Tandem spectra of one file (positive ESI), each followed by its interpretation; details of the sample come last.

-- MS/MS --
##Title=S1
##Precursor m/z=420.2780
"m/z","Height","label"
"83.0853","13","C6H11+"
"95.0847","18","C7H11+"
"122.0269","18",""
"133.1026","14","C10H13+"
"135.1194","13",""
"141.0924","27","C8H13O2+"
"179.1424","13","C12H19O+"
"217.1609","13",""
"263.2375","21","C18H31O+ loss of C6H7NO4"
"279.2300","28","C18H31O2+ loss of C6H7NO3"
"400.2437","15",""
"402.2642","15","C24H36NO4+ loss of H2O"
"418.2557","19",""
"420.2782","100","C24H38NO5+ (precursor)"
Assignment: Tentative composition C24H38NO5+. This scan alone may not settle the call. Eluted at 325 s.

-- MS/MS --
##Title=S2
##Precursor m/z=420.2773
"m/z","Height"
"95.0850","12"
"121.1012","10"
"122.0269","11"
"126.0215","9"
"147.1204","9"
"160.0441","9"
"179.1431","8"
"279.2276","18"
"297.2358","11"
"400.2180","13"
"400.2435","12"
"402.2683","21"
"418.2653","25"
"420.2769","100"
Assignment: Tentative composition C24H38NO5+. This scan alone may not settle the call. Eluted at 326 s.

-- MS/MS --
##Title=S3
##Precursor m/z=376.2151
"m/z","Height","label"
"81.0711","16","C6H9+"
"95.0842","16","C7H11+"
"107.0848","9","C8H11+"
"109.1007","31","C8H13+"
"126.0215","19","C2H8NO3S+"
"131.0890","10","C7H15S+"
"135.1180","12","C10H15+"
"251.2007","71","C16H27O2+ loss of C2H7NO3S"
"269.2170","13",""
"277.2189","12",""
"357.2787","16",""
"361.2060","13",""
"374.2707","15",""
"376.2130","100","C18H34NO5S+ (precursor)"
Assignment: Tentative composition C18H34NO5S+. This scan alone may not settle the call. Eluted at 329 s.

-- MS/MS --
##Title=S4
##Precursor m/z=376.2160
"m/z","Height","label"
"81.0691","10","C6H9+"
"121.1036","12",""
"126.0221","29","C2H8NO3S+"
"161.1374","8","C9H21S+"
"251.1990","76","C16H27O2+ loss of C2H7NO3S"
"252.2035","10",""
"279.2303","9","C18H31O2+ loss of H3NO3S"
"311.2061","8",""
"357.2861","11",""
"359.2001","14",""
"361.1962","17",""
"374.2033","15",""
"374.2809","25",""
"376.2140","100","C18H34NO5S+ (precursor)"
Assignment: Tentative composition C18H34NO5S+. This scan alone may not settle the call. Eluted at 328 s.

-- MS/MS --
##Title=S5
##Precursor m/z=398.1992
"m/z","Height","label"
"217.1595","59",""
"218.1609","7",""
"235.1696","100","C15H23O2+ loss of C5H9NO3S"
"236.1736","16",""
"398.1977","8","C20H32NO5S+ (precursor)"
Assignment: Tentative composition C20H32NO5S+. Eluted at 328 s.

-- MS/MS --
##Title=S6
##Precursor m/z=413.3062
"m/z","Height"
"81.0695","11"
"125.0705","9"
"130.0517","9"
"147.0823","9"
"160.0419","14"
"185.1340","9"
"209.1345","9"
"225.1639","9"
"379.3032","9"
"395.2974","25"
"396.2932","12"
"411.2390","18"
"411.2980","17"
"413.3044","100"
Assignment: Tentative composition C27H41O3+. Eluted at 329 s.

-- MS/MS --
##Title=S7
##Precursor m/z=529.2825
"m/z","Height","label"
"160.0425","12",""
"161.1321","6","C12H17+"
"173.1320","7","C13H17+"
"197.0817","16","C10H13O4+"
"252.1850","6",""
"269.1892","7","C19H25O+"
"393.2842","6",""
"395.2951","31","C24H43O2S+ loss of C3H2O6"
"396.3001","8",""
"411.2889","14","C24H43O3S+ loss of C3H2O5"
"413.3062","100","C24H45O3S+ loss of C3O5"
"414.3092","33",""
"431.3141","13","C27H43O4+ loss of H2O4S"
"526.3572","6",""
Assignment: Tentative composition C27H45O8S+. Eluted at 333 s.

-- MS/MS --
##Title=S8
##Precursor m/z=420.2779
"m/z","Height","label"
"97.1011","6","C7H13+"
"122.0267","20",""
"123.1173","5","C9H15+"
"147.1184","6","C11H15+"
"245.2263","12","C18H29+ loss of C6H9NO5"
"263.2366","15","C18H31O+ loss of C6H7NO4"
"279.2334","12","C18H31O2+ loss of C6H7NO3"
"281.2465","7","C18H33O2+ loss of C6H5NO3"
"297.2391","9","C18H33O3+ loss of C6H5NO2"
"400.2196","6",""
"402.2669","25","C24H36NO4+ loss of H2O"
"403.2573","6",""
"418.2635","25",""
"420.2781","100","C24H38NO5+ (precursor)"
Assignment: Tentative composition C24H38NO5+. This scan alone may not settle the call. Eluted at 329 s.

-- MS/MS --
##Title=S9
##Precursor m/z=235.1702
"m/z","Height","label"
"133.1038","5",""
"204.0908","7",""
"217.0793","4",""
"217.1587","92","C15H21O+ loss of H2O"
"218.1608","12",""
"235.1697","100","C15H23O2+ (precursor)"
Assignment: Likely formula C15H22O2 ([M+H]+, ion C15H23O2+). Eluted at 327 s.
Candidates for C15H22O2 [M+H]+, with the chance of each: 0.10 Coprinol, Cc1c(O)c2c(c(C)c1CCO)CC(C)(C)C2; 0.09 pentacyclo[7.4.1.14,13.02,7.06,12]pentadecane-9,10-diol, OC1CC2C3CC4CC2C2CC1(O)CC3C2C4; 0.81 something else

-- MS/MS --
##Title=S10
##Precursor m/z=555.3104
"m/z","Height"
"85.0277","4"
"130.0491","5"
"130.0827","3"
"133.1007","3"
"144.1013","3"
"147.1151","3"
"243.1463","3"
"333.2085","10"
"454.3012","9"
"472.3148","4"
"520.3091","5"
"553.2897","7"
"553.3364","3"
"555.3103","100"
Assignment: Unknown. Eluted at 334 s.

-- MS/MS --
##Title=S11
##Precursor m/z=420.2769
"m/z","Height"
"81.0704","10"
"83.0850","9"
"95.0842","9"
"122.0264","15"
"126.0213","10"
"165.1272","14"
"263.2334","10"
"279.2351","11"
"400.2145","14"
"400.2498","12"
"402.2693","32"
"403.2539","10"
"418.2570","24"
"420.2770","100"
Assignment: Tentative composition C24H38NO5+. This scan alone may not settle the call. Eluted at 326 s.

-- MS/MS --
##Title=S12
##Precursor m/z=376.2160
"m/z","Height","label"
"81.0698","20","C6H9+"
"121.1051","7",""
"126.0228","20","C2H8NO3S+"
"135.1196","7",""
"161.0918","8",""
"201.0703","8",""
"251.2022","100","C16H27O2+ loss of C2H7NO3S"
"252.2049","11",""
"270.2251","8","C16H32NS+ loss of C2H2O5"
"357.2807","11",""
"359.1891","10","C18H31O5S+ loss of NH3"
"361.2004","8",""
"374.2014","8",""
"376.2141","70","C18H34NO5S+ (precursor)"
Assignment: Tentative composition C18H34NO5S+. This scan alone may not settle the call. Eluted at 330 s.

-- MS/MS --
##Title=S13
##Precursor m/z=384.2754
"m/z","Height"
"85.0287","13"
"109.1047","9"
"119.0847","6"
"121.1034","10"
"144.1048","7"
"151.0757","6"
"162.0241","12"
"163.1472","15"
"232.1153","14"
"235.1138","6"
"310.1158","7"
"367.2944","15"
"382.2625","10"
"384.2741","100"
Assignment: Tentative composition C21H38NO5+. Eluted at 334 s.

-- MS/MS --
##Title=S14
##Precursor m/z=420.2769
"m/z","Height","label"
"95.0853","8","C7H11+"
"97.1006","10","C7H13+"
"122.0280","20","C3H8NO2S+"
"123.1168","7","C9H15+"
"141.1298","8",""
"245.2283","10",""
"263.2371","20","C18H31O+ loss of C3H11NO4S"
"279.2328","10","C18H31O2+ loss of C3H11NO3S"
"281.2462","13","C18H33O2+ loss of C3H9NO3S"
"297.2385","7",""
"402.2673","25","C21H40NO4S+ loss of H2O"
"403.2600","10",""
"418.2617","30",""
"420.2773","100","C21H42NO5S+ (precursor)"
Assignment: Likely formula C21H41NO5S ([M+H]+, ion C21H42NO5S+). Eluted at 331 s.

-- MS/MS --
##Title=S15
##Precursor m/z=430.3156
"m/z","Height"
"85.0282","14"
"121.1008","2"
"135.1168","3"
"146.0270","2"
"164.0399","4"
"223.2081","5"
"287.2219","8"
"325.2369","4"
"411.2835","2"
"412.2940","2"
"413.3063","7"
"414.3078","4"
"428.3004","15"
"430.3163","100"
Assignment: Tentative composition C23H44NO6+. Eluted at 330 s.

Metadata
Species: Mus musculus
Instrument: maXis
Preparation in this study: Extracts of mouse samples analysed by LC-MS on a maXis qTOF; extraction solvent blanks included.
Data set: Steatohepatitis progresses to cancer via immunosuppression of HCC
